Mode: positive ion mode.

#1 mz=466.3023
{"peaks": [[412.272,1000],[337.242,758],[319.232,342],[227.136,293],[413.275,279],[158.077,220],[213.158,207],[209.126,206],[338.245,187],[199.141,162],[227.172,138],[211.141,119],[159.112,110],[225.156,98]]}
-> Tentative composition C26H42NO6+. What was isolated is the M+2 isotope of that ion. RT = 4.8 min

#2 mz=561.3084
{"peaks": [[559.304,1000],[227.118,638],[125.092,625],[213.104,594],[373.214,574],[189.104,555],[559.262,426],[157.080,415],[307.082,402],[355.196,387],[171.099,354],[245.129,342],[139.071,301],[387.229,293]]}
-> No confident match or formula. RT = 5.6 min

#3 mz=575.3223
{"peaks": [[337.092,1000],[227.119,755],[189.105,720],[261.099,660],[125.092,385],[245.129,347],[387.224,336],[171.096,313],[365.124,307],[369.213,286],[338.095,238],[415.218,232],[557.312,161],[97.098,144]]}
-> Precursor loses H2O to 557.312. RT = 5.7 min

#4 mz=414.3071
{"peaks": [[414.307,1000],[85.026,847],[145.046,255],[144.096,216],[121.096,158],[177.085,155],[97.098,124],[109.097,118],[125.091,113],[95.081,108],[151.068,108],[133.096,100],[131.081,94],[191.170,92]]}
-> Low-mass fragments fit 121.096 C4H13N2O2+. RT = 5.9 min

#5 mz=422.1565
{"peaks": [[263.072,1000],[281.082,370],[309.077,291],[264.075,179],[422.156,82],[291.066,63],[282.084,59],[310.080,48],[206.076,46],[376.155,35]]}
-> Ranked ion formulas (unconfirmed): C19H24N3O8+ (score 0.67, explains 93%); C22H25NNaO6+ (score 0.21, explains 94%). If right, neutral C19H23N3O8, [M+H]+. If C19H24N3O8+: fragments: 309.077 C18H13O5+, 291.066 C18H11O4+, 281.082 C17H13O4+, 263.072 C17H11O3+, 206.076 C6H12N3O5+. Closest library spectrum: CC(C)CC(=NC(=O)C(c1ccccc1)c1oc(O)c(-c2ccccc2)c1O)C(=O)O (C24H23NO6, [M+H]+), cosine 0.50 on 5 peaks; too weak to name it. RT = 5.4 min

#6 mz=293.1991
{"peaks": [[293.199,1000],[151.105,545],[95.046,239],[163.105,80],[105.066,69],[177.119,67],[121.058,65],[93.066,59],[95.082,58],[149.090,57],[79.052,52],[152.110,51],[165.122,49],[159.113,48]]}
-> Unassigned. RT = 6.2 min

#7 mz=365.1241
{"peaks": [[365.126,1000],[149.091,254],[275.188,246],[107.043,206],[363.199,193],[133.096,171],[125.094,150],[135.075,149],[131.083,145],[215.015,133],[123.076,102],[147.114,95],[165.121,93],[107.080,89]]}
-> Low-mass fragments fit 165.121 C6H17N2O3+, 107.080 C3H11N2O2+. RT = 5.2 min

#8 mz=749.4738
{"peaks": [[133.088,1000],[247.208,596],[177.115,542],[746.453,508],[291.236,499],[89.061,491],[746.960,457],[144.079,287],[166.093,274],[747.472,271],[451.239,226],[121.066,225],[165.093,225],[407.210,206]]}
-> Low-mass fragments fit 89.061 C4H9O2+. RT = 6.9 min

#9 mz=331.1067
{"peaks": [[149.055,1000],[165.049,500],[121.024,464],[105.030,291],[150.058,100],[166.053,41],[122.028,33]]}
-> Unassigned. RT = 5.2 min

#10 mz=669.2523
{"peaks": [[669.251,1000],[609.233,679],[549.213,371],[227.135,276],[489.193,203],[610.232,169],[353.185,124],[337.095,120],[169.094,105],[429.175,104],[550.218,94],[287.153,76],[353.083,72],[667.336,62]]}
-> Precursor loses C2H4O2 to 609.233. RT = 5.3 min

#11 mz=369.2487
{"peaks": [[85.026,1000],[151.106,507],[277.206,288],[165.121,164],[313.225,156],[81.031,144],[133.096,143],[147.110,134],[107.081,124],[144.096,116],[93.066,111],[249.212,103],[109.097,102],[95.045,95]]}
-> Low-mass fragments fit 151.106 C5H15N2O3+. Ranked ion formulas (unconfirmed): C18H33N4O4+ (score 0.11, explains 64%). RT = 6.4 min

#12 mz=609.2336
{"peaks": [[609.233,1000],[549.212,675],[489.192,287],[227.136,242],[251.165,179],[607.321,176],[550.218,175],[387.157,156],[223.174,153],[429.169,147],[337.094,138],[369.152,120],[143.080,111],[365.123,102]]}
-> Tentative composition C31H38NaO11+. A better scan would help confirm this. RT = 5.3 min.
Fragment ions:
  m/z 609.233 C31H38NaO11+ precursor
  m/z 429.169 C25H26NaO5+
  m/z 337.094 C16H17O8+
  m/z 251.165 C15H23O3+

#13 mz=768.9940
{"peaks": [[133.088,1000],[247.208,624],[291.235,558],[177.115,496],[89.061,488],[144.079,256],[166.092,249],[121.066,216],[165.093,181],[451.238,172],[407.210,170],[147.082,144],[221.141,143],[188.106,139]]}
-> Low-mass fragments fit 89.061 C4H9O2+. RT = 6.9 min

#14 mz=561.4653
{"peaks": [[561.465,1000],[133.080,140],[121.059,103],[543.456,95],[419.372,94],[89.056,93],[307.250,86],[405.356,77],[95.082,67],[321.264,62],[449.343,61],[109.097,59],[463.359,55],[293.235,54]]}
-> Precursor loses H2O to 543.456. RT = 6.9 min

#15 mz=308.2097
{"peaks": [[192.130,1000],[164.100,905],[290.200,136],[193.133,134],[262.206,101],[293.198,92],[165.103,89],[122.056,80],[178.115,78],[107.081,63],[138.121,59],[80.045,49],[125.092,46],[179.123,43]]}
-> Precursor loses H2O to 290.200, CH2O2 to 262.206. RT = 6.3 min

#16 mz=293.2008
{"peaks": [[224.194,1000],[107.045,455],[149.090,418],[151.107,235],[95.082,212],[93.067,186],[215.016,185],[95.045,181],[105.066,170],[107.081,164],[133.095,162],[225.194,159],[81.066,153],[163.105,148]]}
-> Unknown. RT = 5.5 min

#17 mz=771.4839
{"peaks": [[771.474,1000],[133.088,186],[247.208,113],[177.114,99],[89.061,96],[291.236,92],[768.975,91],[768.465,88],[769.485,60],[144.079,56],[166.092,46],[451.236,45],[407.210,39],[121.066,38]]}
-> Low-mass fragments fit 89.061 C4H9O2+. RT = 6.9 min

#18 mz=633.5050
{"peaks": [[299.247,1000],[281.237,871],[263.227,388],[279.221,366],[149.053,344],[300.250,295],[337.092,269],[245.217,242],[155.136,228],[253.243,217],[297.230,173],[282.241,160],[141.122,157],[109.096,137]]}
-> No annotation. RT = 6.2 min

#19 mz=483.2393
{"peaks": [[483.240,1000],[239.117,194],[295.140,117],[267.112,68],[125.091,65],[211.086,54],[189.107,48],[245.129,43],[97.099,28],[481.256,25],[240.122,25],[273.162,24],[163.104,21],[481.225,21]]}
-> Low-mass fragments fit 97.099 C7H13+. RT = 5.8 min

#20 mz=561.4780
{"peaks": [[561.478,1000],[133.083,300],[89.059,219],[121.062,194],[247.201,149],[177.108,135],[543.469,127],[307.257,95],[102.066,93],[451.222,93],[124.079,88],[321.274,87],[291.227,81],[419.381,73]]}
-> Precursor loses H2O to 543.469. Low-mass fragments fit 89.059 C4H9O2+. RT = 6.9 min

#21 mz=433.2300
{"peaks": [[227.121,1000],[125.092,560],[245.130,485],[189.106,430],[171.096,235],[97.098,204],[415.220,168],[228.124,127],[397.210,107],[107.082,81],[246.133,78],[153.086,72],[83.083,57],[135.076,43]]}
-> Precursor loses H2O to 415.220, 2 H2O to 397.210. RT = 4.9 min

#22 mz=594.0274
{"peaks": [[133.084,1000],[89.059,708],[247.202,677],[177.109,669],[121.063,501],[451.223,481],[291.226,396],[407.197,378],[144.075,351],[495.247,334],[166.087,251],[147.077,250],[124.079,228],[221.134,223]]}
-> Low-mass fragments fit 144.075 C5H10N3O2+, 89.059 C4H9O2+. RT = 6.9 min

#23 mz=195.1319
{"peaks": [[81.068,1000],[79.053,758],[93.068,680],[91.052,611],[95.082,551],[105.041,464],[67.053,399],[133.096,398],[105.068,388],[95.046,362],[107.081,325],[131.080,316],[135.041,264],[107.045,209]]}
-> Ranked ion formulas (unconfirmed): C7H19N2O4+ (score 0.39, explains 84%). RT = 4.7 min

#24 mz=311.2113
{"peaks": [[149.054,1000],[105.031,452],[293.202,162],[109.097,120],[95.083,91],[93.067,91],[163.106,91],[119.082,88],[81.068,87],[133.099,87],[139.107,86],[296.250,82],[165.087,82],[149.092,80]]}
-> Precursor loses H2O to 293.202. Low-mass fragments fit 163.106 C6H15N2O3+. RT = 4.9 min

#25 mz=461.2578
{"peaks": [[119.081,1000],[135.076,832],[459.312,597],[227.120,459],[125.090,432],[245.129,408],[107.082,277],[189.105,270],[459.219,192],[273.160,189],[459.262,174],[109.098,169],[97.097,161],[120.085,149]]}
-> Tentative composition C23H38N2NaO6+. A better scan would help confirm this. RT = 5.8 min.
Fragment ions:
  m/z 227.120 C14H15N2O+
  m/z 135.076 C4H11N2O3+
  m/z 119.081 C4H11N2O2+

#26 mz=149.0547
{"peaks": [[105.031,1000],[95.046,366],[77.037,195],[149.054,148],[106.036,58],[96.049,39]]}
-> Ranked ion formulas (unconfirmed): C4H9N2O4+ (score 0.23, explains 74%). RT = 5.1 min

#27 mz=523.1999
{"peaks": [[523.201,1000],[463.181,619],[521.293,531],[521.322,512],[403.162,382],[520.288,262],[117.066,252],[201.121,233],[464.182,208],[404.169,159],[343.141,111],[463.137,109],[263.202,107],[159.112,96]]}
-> Precursor loses C2H4O2 to 463.181. RT = 5.0 min

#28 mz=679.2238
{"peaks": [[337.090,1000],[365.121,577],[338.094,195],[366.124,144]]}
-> Ranked ion formulas (unconfirmed): C32H39O16+ (score 0.57, explains 93%). If right, neutral C32H38O16, [M+H]+. RT = 6.6 min

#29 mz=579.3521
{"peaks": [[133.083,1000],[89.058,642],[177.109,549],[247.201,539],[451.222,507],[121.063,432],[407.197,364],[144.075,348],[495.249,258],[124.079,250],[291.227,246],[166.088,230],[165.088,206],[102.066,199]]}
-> Low-mass fragments fit 89.058 C4H9O2+. RT = 6.9 min

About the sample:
Source: Homo sapiens
Acquired on: maXis
Preparation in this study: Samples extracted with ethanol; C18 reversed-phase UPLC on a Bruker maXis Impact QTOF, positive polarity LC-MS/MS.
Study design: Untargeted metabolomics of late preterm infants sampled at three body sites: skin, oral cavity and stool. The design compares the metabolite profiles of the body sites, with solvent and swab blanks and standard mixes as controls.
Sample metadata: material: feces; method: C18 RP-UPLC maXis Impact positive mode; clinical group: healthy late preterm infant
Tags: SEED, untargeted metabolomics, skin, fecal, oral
